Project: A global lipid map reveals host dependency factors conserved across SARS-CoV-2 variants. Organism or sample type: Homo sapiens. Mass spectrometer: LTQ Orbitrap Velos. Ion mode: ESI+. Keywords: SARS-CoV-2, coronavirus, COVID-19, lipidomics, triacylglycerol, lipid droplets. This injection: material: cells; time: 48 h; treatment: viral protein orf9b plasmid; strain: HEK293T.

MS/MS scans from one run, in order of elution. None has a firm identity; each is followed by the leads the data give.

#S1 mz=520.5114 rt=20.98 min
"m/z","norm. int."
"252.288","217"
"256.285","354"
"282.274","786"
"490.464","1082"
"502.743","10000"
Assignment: Ion formula C34H66NO2+; adduct and structure open. A better scan would help confirm this. Much of the strong signal is not assigned to this ion.

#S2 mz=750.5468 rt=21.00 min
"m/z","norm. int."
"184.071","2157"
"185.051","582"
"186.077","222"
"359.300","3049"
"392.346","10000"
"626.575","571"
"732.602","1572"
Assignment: Tentatively the lipid PE 38:4 (C43H78NO8P, [M+H-H2O]+). A better scan would help confirm this. Confidence 0.69.

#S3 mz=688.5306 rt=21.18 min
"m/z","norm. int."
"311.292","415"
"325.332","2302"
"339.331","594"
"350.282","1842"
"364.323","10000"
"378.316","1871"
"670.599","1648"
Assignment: C38H75NO7P+; most likely C38H74NO7P as [M+H]+. No structure assigned. Likely class: Glycerophospholipids. A better scan would help confirm this. Confidence 0.93.
Annotated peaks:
- 364.323 C23H42NO2+
- 378.316 C20H45NO3P+

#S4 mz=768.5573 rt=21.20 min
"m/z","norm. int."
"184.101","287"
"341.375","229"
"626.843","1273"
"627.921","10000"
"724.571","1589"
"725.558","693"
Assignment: Ion formula probably C43H79NO8P+. A better scan would help confirm this. Much of the strong signal is not assigned to this ion.

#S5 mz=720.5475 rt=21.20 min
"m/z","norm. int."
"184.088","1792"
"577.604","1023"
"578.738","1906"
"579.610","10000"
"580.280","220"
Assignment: Ion formula probably C39H77NO8P+. What was isolated is the M+2 isotope of that ion.

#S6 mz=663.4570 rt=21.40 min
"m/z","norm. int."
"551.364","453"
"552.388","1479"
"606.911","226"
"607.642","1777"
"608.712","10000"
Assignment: Ion formula C42H64O4P+; adduct and structure open. A better scan would help confirm this. Much of the strong signal is not assigned to this ion.

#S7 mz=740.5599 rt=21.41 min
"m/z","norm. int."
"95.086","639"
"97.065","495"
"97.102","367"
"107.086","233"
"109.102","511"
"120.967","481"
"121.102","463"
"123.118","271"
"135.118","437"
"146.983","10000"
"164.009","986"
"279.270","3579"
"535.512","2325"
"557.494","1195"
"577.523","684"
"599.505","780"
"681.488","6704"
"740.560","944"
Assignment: C40H80NNaO7P+; most likely C40H80NO7P as [M+Na]+. No structure assigned. Likely class: Glycerophospholipids. Confidence 0.88.
Annotated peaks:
- 95.086 C7H11+
- 97.065 C6H9O+
- 109.102 C8H13+
- 121.102 C9H13+
- 135.118 C10H15+
- 146.983 C2H5NaO4P+
- 164.009 C2H8NNaO4P+
- 279.270 C19H35O+
- 535.512 C35H67O3+
- 557.494 C35H66NaO3+ (C5H14NO4P lost)
- 577.523 C37H69O4+ (C3H11NNaO3P lost)
- 681.488 C37H71NaO7P+ (C3H9N lost)
- 740.560 C40H80NNaO7P+ (precursor)

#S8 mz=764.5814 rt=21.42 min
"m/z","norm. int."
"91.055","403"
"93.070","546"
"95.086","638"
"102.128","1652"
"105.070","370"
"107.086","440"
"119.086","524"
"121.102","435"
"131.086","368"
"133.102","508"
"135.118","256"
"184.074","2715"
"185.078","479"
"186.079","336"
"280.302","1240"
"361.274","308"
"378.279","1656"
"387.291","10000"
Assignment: Small ions: 133.102 C10H13+, 119.086 C9H11+, 102.128 C6H16N+, 95.086 C7H11+, 93.070 C7H9+. No formula scored well. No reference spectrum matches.

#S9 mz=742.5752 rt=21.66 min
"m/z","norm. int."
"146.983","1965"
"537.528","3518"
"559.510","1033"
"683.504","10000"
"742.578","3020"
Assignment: C40H82NNaO7P+; most likely C40H82NO7P as [M+Na]+. No structure assigned. Likely class: Glycerophospholipids. Confidence 0.95.
Annotated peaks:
- 146.983 C2H5NaO4P+
- 537.528 C35H69O3+
- 683.504 C37H73NaO7P+ (C3H9N lost)
- 742.578 C40H82NNaO7P+ (precursor)

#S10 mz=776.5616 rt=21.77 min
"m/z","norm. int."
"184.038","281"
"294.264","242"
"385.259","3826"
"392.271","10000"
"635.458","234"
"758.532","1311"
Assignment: Ion formula C45H79NO7P+; adduct and structure open. Likely class: Glycerophospholipids. A better scan would help confirm this. Confidence 0.98.

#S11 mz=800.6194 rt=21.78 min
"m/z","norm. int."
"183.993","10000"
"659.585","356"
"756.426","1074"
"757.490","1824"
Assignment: Ion formula probably C45H87NO8P+. Likely class: Glycerophospholipids. Confidence 0.68.
Annotated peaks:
- 183.993 C7H5O4P+•

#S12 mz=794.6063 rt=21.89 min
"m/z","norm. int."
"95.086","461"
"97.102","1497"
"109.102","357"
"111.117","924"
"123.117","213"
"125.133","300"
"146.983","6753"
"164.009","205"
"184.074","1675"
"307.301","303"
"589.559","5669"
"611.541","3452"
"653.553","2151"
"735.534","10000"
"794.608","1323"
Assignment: Tentatively the lipid PC O-36:2 (C44H86NO7P, [M+Na]+). Confidence 0.64.
Annotated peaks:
- 95.086 C7H11+
- 97.102 C7H13+
- 111.117 C8H15+
- 146.983 C2H5NaO4P+
- 589.559 C39H73O3+
- 611.541 C39H72NaO3+ (C5H14NO4P lost)
- 735.534 C41H77NaO7P+ (C3H9N lost)
- 794.608 C44H86NNaO7P+ (precursor)

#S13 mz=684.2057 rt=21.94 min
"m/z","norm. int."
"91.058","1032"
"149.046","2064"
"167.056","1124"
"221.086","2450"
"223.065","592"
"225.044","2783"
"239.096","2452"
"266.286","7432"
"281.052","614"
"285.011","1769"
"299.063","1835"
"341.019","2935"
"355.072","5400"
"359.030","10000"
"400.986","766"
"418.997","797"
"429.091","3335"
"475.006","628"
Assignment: Likely siloxane background ion. Confidence 0.95.

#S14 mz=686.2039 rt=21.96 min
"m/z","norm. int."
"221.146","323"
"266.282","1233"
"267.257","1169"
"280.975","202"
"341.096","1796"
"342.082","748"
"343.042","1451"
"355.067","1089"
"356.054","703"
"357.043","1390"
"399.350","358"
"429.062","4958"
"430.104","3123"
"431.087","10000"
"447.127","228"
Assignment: Likely siloxane background ion. A better scan would help confirm this. Confidence 0.93.

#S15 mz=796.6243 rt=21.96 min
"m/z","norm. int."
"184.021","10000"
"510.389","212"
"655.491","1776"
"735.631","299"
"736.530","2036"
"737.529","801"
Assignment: Ion formula probably C46H87NO7P+. Much of the strong signal is not assigned to this ion.
